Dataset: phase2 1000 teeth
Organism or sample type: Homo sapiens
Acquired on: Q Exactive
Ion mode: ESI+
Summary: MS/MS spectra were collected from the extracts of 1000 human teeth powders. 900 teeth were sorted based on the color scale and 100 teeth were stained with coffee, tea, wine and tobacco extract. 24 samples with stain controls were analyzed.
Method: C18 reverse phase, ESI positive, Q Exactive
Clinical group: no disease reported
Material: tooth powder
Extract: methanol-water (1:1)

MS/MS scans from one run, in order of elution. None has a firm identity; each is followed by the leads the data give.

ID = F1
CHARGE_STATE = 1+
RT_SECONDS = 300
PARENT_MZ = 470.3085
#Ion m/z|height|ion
379.2101|32|
341.1586|14|C17H25O7+ loss of C8H19N
323.1848|22|C18H27O5+ loss of C7H17NO2
323.1476|57|
267.1221|30|C14H19O5+
219.1740|16|C15H23O+
175.0961|100|C8H15O4+
163.1114|16|C11H15O+
149.0595|11|C9H9O2+
107.0488|10|C7H7O+
101.0597|4|
83.0492|12|C5H7O+
-> Ion C25H44NO7+, likely [M+NH4]+ of C25H40O7; structure open.
Structure candidates for C25H40O7 [M+NH4]+, most likely first: CCC(=O)OCC(CO)(CO)COC(=O)CCc1cc(C(C)(C)C)c(O)c(C(C)(C)C)c1 (in silico) (0.20); something else (0.80)

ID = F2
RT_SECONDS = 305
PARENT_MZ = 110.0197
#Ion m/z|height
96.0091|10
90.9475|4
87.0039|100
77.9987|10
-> Probably not a sample metabolite as such: magnesium adduct ion, MgC2H4N3O+.

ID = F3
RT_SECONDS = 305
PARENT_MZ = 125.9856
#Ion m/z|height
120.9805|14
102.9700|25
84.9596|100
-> Probably not a sample metabolite as such: calcium adduct ion, CaC3H4NO2+.

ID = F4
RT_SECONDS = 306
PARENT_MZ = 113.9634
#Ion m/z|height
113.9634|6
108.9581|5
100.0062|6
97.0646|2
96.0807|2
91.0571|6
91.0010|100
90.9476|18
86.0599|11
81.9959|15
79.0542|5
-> No confident formula. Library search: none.

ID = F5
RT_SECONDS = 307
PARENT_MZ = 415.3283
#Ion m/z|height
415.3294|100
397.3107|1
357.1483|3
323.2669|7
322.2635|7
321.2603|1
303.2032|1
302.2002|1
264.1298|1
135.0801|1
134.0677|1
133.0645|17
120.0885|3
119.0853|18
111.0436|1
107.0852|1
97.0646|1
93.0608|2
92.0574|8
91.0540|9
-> Low-mass fragments fit 135.0801 C9H11O+, 119.0853 C9H11+, 107.0852 C8H11+, 91.0540 C7H7+. No confident formula. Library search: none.

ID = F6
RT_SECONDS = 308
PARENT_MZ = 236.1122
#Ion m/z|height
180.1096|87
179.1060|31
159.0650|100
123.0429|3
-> [M+NH4]+ of C9H14O6; a weak lead is triacetin, CC(=O)OCC(COC(C)=O)OC(C)=O or something close to it.

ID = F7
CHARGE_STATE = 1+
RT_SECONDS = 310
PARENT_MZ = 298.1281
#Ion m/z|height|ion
298.1284|11|C15H24NOS2+ precursor
148.0247|7|C5H10NS2+ loss of C10H14O
116.0526|100|C5H10NS+ loss of C10H14OS
88.0214|35|C3H6NS+
-> Ion formula probably C15H24NOS2+.

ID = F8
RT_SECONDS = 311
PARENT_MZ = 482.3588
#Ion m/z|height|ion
446.2632|16|
444.2656|16|
390.1746|4|
354.2007|14|
352.2029|11|
284.1204|2|
282.1245|3|
184.0728|14|C5H15NO4P+
135.1039|6|
134.0961|3|
124.9996|5|C2H6O4P+
116.1067|5|C6H14NO+
104.1067|100|C5H14NO+
91.0540|36|C7H7+
86.0963|10|C5H12N+
-> Ion C24H53NO6P+, likely [M+H]+ of C24H52NO6P; structure open.
